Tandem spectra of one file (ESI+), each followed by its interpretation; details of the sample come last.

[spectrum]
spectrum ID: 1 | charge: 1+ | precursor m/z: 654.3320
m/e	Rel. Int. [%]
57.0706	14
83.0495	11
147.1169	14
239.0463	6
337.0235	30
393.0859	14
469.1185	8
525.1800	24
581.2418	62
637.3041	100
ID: Tentatively CC(C)(C)c1ccc(OP2(=O)OCC3(CO2)COP(=O)(Oc2ccc(C(C)(C)C)cc2C(C)(C)C)OC3)c(C(C)(C)C)c1 (C33H50O8P2, [M+NH4]+). RT 6.0 min.
Peak formulas, by exact mass: m/z 57.0706 C4H9+; m/z 83.0495 C5H7O+; m/z 147.1169 C11H15+; m/z 239.0463 C11H12O4P+; m/z 337.0235 C11H15O8P2+; m/z 393.0859 C15H23O8P2+; m/z 469.1185 C21H27O8P2+; m/z 525.1800 C25H35O8P2+; m/z 581.2418 C29H43O8P2+ loss of C4H11N; m/z 637.3041 C33H51O8P2+ loss of NH3
Chance of each structure for C33H50O8P2 [M+NH4]+: CC(C)(C)c1ccc(OP2(=O)OCC3(CO2)COP(=O)(Oc2ccc(C(C)(C)C)cc2C(C)(C)C)OC3)c(C(C)(C)C)c1 0.66; none of these 0.34

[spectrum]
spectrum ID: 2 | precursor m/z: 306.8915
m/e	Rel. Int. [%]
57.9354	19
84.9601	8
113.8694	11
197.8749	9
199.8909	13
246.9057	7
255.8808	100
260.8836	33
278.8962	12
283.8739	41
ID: Likely inorganic or metal-containing ion. RT 8.5 min.

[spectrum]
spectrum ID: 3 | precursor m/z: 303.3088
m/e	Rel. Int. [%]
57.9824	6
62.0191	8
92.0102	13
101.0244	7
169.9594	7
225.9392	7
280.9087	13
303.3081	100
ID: Composition C18H40NO2+; not identified further. What was isolated is the M+1 isotope of that ion. RT 4.0 min.

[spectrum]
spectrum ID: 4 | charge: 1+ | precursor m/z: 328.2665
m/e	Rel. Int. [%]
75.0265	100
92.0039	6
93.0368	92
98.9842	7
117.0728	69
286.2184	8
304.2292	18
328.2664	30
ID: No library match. Candidate ion formulas, none certain: C19H38NOS+ (77% of fragment height). Top candidate: [M+H]+ of C19H37NOS. Under C19H38NOS+: fragments: 286.2184 C16H32NOS+, 117.0728 C6H13S+, 93.0368 C3H9OS+, 75.0265 C3H7S+. RT 5.8 min.

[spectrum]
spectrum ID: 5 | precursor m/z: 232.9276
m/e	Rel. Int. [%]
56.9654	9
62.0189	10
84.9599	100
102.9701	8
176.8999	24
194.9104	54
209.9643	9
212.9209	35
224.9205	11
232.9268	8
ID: Likely inorganic or metal-containing ion. RT 8.5 min.

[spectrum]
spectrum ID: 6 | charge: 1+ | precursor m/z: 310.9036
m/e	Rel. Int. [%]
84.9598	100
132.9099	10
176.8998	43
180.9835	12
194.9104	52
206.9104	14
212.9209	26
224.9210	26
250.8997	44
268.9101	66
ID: Likely inorganic or metal-containing ion. RT 8.5 min.

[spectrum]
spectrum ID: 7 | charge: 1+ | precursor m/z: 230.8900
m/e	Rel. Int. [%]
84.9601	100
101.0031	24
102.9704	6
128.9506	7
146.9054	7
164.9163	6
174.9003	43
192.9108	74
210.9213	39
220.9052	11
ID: Likely inorganic or metal-containing ion. RT 8.5 min.

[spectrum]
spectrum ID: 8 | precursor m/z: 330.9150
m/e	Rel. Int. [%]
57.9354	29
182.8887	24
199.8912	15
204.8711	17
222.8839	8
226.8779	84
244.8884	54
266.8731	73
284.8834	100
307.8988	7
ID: Likely inorganic or metal-containing ion. RT 8.5 min.

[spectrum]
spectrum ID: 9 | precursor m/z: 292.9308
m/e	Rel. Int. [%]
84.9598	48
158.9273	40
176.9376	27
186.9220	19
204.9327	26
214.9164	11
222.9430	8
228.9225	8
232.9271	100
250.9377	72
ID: Likely inorganic or metal-containing ion. RT 8.5 min.

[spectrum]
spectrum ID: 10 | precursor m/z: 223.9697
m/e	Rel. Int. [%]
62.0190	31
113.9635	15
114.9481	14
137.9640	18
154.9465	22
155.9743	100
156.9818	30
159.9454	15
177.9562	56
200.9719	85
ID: Likely inorganic or metal-containing ion. RT 6.4 min.

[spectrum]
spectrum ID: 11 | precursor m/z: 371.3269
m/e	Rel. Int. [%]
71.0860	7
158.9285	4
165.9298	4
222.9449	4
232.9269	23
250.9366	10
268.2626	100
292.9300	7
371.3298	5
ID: Tentative composition C21H43N2O3+. RT 4.0 min.
Peak formulas, by exact mass: m/z 71.0860 C5H11+; m/z 268.2626 C17H34NO+; m/z 371.3298 precursor

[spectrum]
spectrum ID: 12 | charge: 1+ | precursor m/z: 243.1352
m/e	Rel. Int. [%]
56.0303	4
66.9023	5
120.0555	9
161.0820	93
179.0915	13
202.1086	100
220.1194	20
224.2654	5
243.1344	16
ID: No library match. Candidate ion formulas, none certain: C12H15N6+ (58% of fragment height). Under C12H15N6+: peaks explained: 202.1086 C10H12N5+, 161.0820 C8H9N4+, 120.0555 C6H6N3+. RT 8.2 min.

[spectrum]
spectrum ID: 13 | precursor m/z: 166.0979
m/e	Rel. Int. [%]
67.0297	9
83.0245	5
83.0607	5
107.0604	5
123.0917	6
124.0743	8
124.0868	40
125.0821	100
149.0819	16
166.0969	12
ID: Composition C8H12N3O+; not identified further. A better scan would help confirm this. RT 7.6 min.

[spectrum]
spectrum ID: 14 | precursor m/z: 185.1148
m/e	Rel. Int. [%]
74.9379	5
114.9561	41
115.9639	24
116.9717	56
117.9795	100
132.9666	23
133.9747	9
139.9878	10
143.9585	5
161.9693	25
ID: Likely inorganic or metal-containing ion. RT 5.6 min.

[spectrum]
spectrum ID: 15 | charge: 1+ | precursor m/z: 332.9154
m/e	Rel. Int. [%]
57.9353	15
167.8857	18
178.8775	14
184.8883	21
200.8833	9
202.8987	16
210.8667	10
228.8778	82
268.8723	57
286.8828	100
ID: Likely inorganic or metal-containing ion. RT 8.5 min.

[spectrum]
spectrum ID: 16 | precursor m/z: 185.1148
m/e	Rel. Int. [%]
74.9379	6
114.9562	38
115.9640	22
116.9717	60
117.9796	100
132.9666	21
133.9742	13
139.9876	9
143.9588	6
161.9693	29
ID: Likely inorganic or metal-containing ion. RT 6.1 min.

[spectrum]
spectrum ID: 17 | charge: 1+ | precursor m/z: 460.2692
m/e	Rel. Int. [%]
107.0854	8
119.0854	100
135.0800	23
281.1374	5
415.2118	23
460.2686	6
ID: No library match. Candidate ion formulas, none certain: C26H38NO6+ (87% of fragment height). Under C26H38NO6+: fragment formulas: 415.2118 C24H31O6+, 281.1374 C15H21O5+, 135.0800 C9H11O+, 119.0854 C9H11+, 107.0854 C8H11+. Precursor loses C2H7N to 415.2118. RT 3.9 min.

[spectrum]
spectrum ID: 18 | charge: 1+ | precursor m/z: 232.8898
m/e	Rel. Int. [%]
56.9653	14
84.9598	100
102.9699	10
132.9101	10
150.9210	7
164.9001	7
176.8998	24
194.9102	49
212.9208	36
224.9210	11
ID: Likely inorganic or metal-containing ion. RT 8.4 min.

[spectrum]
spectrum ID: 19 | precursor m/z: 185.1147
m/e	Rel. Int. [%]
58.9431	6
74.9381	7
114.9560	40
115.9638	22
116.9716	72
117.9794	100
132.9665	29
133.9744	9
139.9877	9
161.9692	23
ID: Likely inorganic or metal-containing ion. RT 6.9 min.

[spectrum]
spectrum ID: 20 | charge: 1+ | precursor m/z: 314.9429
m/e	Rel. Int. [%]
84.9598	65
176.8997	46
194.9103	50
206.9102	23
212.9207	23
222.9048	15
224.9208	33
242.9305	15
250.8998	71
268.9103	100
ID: Likely inorganic or metal-containing ion. RT 8.4 min.

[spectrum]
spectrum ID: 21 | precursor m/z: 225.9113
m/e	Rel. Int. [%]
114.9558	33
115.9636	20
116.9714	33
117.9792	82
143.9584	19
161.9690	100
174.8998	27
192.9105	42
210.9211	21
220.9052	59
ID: Likely inorganic or metal-containing ion. RT 8.4 min.

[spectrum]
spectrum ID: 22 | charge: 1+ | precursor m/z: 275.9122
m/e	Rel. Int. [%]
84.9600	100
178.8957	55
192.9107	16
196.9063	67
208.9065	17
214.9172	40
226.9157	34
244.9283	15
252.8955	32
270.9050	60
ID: Likely inorganic or metal-containing ion. RT 8.5 min.

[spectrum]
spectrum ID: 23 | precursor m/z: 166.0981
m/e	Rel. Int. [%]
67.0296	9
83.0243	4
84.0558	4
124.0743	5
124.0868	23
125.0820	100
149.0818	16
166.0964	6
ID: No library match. No confident formula. Precursor loses C2H2O to 124.0868. Fragments with one fitting formula: 124.0868 C6H10N3+, 67.0296 C3H3N2+. RT 8.4 min.

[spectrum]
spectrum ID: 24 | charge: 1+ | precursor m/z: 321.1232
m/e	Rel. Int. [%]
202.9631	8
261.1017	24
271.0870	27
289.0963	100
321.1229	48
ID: C19H17N2O3+; most likely C19H16N2O3 as [M+H]+. No structure assigned. RT 4.0 min.
Peak formulas, by exact mass: m/z 261.1017 C17H13N2O+ loss of C2H4O2; m/z 271.0870 C18H11N2O+ loss of CH6O2; m/z 289.0963 C18H13N2O2+ loss of CH4O; m/z 321.1229 precursor

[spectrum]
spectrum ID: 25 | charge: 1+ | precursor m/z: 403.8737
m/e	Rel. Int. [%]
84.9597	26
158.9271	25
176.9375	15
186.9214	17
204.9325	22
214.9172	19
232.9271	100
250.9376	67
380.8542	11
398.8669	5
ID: Likely inorganic or metal-containing ion. RT 8.5 min.

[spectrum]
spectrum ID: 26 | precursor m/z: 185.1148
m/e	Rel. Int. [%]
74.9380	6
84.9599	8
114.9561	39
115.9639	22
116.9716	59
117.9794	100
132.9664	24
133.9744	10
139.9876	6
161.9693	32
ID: Likely inorganic or metal-containing ion. RT 5.1 min.

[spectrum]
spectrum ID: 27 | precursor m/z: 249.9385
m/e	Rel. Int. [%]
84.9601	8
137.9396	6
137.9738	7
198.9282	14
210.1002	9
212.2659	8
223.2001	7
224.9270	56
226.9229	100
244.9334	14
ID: Likely inorganic or metal-containing ion. RT 8.6 min.

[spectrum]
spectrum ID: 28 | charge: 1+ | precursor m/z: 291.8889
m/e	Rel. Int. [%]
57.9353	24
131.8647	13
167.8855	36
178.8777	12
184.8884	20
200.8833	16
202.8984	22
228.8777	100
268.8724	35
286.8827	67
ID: Likely inorganic or metal-containing ion. RT 8.5 min.

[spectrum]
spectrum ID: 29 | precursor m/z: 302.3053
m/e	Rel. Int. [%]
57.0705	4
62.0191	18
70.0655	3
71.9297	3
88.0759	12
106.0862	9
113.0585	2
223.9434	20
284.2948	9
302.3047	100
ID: Composition C18H40NO2+; not identified further. RT 4.0 min.

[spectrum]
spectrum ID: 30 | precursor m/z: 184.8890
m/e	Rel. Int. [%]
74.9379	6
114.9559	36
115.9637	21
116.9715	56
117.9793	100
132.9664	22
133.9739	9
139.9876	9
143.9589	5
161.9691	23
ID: Likely inorganic or metal-containing ion. RT 6.7 min.

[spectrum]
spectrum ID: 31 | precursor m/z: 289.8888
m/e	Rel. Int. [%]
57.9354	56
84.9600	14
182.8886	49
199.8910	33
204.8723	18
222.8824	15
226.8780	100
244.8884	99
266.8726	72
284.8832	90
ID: Likely inorganic or metal-containing ion. RT 8.5 min.

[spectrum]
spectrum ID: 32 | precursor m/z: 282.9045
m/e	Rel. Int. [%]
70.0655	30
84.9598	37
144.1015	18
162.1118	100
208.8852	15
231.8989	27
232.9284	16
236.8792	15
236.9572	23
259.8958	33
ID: Likely inorganic or metal-containing ion. RT 8.4 min.

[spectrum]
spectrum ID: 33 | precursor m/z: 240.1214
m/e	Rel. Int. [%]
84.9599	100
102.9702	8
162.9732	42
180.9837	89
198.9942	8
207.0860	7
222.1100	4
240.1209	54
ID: Likely inorganic or metal-containing ion. RT 4.0 min.

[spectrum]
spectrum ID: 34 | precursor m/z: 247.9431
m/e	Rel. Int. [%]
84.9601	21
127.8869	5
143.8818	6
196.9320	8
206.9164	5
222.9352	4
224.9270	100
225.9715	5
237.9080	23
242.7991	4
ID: Likely inorganic or metal-containing ion. RT 8.5 min.

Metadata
MS platform: LTQ Orbitrap
Sample metadata: run type: standard; method: positive mode, LTQ Orbitrap; material: pure plant-isolated natural compound
Project: MSMS-Chooser-[PF017811-01]
